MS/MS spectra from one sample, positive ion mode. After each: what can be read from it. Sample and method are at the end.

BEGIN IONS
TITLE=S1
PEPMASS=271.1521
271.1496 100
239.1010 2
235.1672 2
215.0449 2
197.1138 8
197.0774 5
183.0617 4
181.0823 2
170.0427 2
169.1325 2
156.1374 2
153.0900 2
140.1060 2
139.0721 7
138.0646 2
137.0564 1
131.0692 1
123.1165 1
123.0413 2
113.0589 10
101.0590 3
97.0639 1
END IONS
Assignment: Low-mass fragments fit 169.1325 C9H17N2O+, 140.1060 C8H14NO+, 123.1165 C9H15+, 113.0589 C6H9O2+, 101.0590 C5H9O2+. Retention 5.0 min.

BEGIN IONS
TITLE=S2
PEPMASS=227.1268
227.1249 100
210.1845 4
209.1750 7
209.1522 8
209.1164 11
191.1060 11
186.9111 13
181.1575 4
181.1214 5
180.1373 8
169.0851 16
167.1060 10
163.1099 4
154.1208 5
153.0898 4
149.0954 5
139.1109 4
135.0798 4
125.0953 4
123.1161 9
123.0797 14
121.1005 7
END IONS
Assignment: Ion C12H19O4+, likely [M+H]+ of C12H18O4; structure open. This scan alone may not settle the call. Retention 4.3 min.
Annotated peaks: 121.1005 C9H13+; 123.0797 C8H11O+; 123.1161 C9H15+; 125.0953 C8H13O+; 135.0798 C9H11O+; 139.1109 C9H15O+; 149.0954 C10H13O+; 153.0898 C9H13O2+; 163.1099 C11H15O+; 167.1060 C10H15O2+; 169.0851 C9H13O3+; 181.1214 C11H17O2+; 191.1060 C12H15O2+; 209.1164 C12H17O3+; 227.1249 C12H19O4+ precursor

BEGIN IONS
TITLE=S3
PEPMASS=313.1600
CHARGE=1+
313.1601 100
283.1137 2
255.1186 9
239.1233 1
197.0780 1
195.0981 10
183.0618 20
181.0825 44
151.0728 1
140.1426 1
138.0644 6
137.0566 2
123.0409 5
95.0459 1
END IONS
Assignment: Ion C14H26NaO6+, likely [M+Na]+ of C14H26O6; structure open. Retention 4.8 min.
Annotated peaks: 123.0409 C5H8NaO2+; 137.0566 C6H10NaO2+; 181.0825 C8H14NaO3+; 183.0618 C7H12NaO4+; 195.0981 C9H16NaO3+; 255.1186 C11H20NaO5+; 283.1137 C12H20NaO6+; 313.1601 C14H26NaO6+ precursor

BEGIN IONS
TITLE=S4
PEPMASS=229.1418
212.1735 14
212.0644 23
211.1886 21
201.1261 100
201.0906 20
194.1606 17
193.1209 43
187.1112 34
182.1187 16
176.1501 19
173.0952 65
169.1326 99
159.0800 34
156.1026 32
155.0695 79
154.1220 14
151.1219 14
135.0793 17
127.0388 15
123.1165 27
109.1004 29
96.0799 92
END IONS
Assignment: Tentative composition C12H21O4+. This spectrum alone may not be enough to confirm it. Retention 5.3 min.

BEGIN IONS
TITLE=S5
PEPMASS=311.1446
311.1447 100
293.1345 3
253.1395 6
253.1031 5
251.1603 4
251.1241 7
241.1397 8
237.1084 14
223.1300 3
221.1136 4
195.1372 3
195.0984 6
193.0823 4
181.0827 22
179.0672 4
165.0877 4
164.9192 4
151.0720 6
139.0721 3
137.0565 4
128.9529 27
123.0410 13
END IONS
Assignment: Tentative composition C14H24NaO6+. Retention 4.0 min.
Annotated peaks: 123.0410 C5H8NaO2+; 137.0565 C6H10NaO2+; 139.0721 C6H12NaO2+; 151.0720 C7H12NaO2+; 165.0877 C8H14NaO2+; 179.0672 C8H12NaO3+; 181.0827 C8H14NaO3+; 193.0823 C9H14NaO3+; 195.0984 C9H16NaO3+; 195.1372 C12H19O2+; 221.1136 C11H18NaO3+; 223.1300 C11H20NaO3+; 237.1084 C11H18NaO4+; 241.1397 C11H22NaO4+; 251.1241 C12H20NaO4+; 253.1031 C11H18NaO5+; 253.1395 C12H22NaO4+; 293.1345 C14H22NaO5+; 311.1447 C14H24NaO6+ precursor

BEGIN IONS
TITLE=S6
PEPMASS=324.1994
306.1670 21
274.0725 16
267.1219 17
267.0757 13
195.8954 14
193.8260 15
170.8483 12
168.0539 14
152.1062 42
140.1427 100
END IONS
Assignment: Low-mass fragments fit 152.1062 C9H14NO+, 140.1427 C9H18N+. Ranked ion formulas (unconfirmed): C14H30NO7+ (score 0.11, explains 35%). Retention 4.6 min.

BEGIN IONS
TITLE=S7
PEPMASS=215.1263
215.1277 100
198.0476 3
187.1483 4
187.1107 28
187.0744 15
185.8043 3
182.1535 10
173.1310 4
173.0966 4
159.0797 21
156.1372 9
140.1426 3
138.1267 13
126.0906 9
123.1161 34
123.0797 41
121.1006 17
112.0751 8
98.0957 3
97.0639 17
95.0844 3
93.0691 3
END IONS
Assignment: Tentative composition C11H19O4+. This spectrum alone may not be enough to confirm it. Retention 4.7 min.

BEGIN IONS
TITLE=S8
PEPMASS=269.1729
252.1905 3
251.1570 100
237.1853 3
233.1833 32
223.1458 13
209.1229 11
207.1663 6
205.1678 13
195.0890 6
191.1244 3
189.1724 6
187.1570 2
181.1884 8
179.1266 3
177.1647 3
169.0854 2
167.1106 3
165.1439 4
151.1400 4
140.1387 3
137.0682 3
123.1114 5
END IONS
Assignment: Ion formula C15H25O4+; adduct and structure open. This scan alone may not settle the call. Some main peaks are unassigned, so the spectrum may be mixed. Retention 5.1 min.

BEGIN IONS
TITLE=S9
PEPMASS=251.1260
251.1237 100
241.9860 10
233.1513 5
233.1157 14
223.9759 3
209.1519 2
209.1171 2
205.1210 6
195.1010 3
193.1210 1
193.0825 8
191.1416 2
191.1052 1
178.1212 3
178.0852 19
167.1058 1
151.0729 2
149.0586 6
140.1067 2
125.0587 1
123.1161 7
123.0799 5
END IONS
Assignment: Mass differences fit H2O to 233.1157, CH2O2 to 205.1210. Low-mass fragments fit 140.1067 C8H14NO+, 125.0587 C7H9O2+, 123.1161 C9H15+, 123.0799 C8H11O+. Retention 4.3 min.

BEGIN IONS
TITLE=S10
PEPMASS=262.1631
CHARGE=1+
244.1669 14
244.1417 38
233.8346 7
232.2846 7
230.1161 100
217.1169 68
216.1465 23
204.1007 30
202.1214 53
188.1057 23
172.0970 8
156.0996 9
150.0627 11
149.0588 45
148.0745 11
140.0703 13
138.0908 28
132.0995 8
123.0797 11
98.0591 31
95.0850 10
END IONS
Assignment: Low-mass fragments fit 95.0850 C7H11+. Retention 4.9 min.

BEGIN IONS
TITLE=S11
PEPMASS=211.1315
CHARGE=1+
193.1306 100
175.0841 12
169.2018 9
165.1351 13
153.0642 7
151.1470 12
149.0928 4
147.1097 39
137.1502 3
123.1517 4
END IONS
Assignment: Ion formula C12H19O3+; adduct and structure open. This scan alone may not settle the call. Some main peaks are unassigned, so the spectrum may be mixed. Retention 4.6 min.

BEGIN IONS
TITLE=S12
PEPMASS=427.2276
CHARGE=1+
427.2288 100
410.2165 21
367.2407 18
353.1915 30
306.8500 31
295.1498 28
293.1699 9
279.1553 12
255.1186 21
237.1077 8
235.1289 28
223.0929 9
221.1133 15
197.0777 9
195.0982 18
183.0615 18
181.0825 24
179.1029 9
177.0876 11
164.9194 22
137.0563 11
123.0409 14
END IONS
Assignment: Ion C20H36NaO8+, likely [M+Na]+ of C20H36O8; structure open. Retention 4.0 min.
Annotated peaks: 123.0409 C5H8NaO2+; 137.0563 C6H10NaO2+; 177.0876 C9H14NaO2+; 179.1029 C9H16NaO2+; 181.0825 C8H14NaO3+; 183.0615 C7H12NaO4+; 195.0982 C9H16NaO3+; 197.0777 C8H14NaO4+; 221.1133 C11H18NaO3+; 223.0929 C10H16NaO4+; 235.1289 C12H20NaO3+; 237.1077 C11H18NaO4+; 255.1186 C11H20NaO5+; 279.1553 C14H24NaO4+; 293.1699 C15H26NaO4+; 295.1498 C14H24NaO5+; 353.1915 C17H30NaO6+; 427.2288 C20H36NaO8+ precursor

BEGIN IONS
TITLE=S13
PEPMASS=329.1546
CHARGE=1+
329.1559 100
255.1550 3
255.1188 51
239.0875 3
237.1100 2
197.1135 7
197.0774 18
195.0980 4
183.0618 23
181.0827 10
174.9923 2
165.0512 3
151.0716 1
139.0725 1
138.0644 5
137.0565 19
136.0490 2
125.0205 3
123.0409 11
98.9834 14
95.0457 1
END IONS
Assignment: Mass differences fit C5H8O4 to 197.1135. Ranked ion formulas (unconfirmed): C14H26NaO7+ (score 0.18, explains 97%). Retention 4.7 min.

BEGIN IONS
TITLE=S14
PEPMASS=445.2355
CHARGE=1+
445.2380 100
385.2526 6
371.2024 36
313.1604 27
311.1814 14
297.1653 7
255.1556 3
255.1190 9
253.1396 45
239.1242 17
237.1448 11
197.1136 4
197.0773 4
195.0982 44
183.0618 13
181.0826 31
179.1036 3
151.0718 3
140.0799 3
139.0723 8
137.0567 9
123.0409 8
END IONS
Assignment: Tentative composition C20H38NaO9+. Retention 5.2 min.
Annotated peaks: 123.0409 C5H8NaO2+; 137.0567 C6H10NaO2+; 139.0723 C6H12NaO2+; 151.0718 C7H12NaO2+; 179.1036 C9H16NaO2+; 181.0826 C8H14NaO3+; 183.0618 C7H12NaO4+; 195.0982 C9H16NaO3+; 197.0773 C8H14NaO4+; 197.1136 C9H18NaO3+; 237.1448 C12H22NaO3+; 239.1242 C11H20NaO4+; 253.1396 C12H22NaO4+; 255.1190 C11H20NaO5+; 255.1556 C12H24NaO4+; 297.1653 C14H26NaO5+; 311.1814 C15H28NaO5+; 313.1604 C14H26NaO6+; 371.2024 C17H32NaO7+; 445.2380 C20H38NaO9+ precursor

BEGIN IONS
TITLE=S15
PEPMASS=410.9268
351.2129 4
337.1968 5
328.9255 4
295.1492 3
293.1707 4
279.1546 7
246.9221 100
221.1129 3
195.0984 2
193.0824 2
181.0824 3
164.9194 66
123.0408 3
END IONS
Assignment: Likely inorganic or metal-containing ion. Retention 3.9 min.

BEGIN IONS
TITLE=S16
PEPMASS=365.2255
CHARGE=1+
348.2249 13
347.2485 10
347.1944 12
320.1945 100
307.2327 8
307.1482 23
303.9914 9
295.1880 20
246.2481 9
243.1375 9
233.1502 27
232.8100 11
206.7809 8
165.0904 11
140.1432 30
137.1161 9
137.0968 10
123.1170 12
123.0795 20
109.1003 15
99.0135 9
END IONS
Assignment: Low-mass fragments fit 165.0904 C10H13O2+, 140.1432 C9H18N+, 123.0795 C8H11O+, 109.1003 C8H13+. Retention 4.8 min.

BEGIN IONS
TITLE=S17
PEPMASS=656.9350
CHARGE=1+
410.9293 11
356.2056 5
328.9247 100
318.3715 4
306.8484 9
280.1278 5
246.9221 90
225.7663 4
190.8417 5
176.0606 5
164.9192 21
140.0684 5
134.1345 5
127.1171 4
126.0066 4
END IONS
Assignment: Likely inorganic or metal-containing ion. Retention 3.9 min.

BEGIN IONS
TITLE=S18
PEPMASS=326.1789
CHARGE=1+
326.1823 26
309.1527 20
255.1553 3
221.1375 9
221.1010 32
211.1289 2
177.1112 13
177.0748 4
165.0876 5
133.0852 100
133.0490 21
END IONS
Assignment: [M+NH4]+ of C13H24O8; a weak lead is 1,3,6,9,12,15,18-heptaoxacycloicosan-2-one, O=C1OCCOCCOCCOCCOCCOCCO1 or something close to it. Retention 4.6 min.
Ranked candidates for C13H24O8 [M+NH4]+: 1,3,6,9,12,15,18-heptaoxacycloicosan-2-one, O=C1OCCOCCOCCOCCOCCOCCO1 (0.41); 1,4,7,10,13,16-hexaoxacyclooctadecane-2-carboxylic acid, O=C(O)C1COCCOCCOCCOCCOCCO1 (0.05); something else (0.54)
Annotated peaks: 133.0490 C5H9O4+; 133.0852 C6H13O3+; 177.0748 C7H13O5+; 177.1112 C8H17O4+; 221.1010 C9H17O6+; 221.1375 C10H21O5+; 309.1527 C13H25O8+; 326.1823 C13H28NO8+ precursor

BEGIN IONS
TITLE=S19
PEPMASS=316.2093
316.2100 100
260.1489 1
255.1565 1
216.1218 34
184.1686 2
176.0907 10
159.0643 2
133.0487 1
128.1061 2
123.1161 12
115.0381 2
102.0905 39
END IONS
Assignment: [M+H]+ of C16H29NO5; a weak lead is COC(=O)CCC(=O)OCCN1C(C)(C)CC(O)CC1(C)C or something close to it. Likely class: Fatty Acyls. Retention 5.0 min.
Ranked candidates for C16H29NO5 [M+H]+: COC(=O)CCC(=O)OCCN1C(C)(C)CC(O)CC1(C)C (0.44); C=C(CC(=O)OC)OOCCN1C(C)(C)CC(O)CC1(C)C (0.07); COC(=O)CCC(=O)OCCN1C(C)(C)CCC(O)C1(C)C (0.05); something else (0.44)
Annotated peaks: 102.0905 C5H12NO+; 115.0381 C5H7O3+; 123.1161 C9H15+; 128.1061 C7H14NO+; 159.0643 C7H11O4+; 176.0907 C7H14NO4+; 184.1686 C11H22NO+; 216.1218 C10H18NO4+; 316.2100 C16H30NO5+ precursor

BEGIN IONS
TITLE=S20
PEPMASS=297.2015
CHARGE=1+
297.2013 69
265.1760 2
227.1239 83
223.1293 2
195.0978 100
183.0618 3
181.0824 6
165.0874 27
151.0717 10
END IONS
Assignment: Not annotated. Retention 4.0 min.

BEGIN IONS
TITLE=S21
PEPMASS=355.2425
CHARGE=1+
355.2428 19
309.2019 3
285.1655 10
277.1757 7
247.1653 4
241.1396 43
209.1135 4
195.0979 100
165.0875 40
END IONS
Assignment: Ranked ion formulas (unconfirmed): C18H36NaO5+ (score 0.16, explains 94%). Retention 4.8 min.

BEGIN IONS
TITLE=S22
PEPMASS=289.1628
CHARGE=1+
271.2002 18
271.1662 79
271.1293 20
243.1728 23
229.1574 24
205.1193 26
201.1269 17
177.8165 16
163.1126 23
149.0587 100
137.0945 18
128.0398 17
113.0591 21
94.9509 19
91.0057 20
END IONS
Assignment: Tentative composition C14H25O6+. This ion alone may not settle the call. Retention 4.9 min.

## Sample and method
Organism or sample type: Homo sapiens
MS platform: LTQ Orbitrap Velos
Treatment: mock infection
Material: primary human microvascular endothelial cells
Extract: MPLEx chloroform phase (lipids)
Method: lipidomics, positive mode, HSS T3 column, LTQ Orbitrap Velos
Time: 24 h
Dataset: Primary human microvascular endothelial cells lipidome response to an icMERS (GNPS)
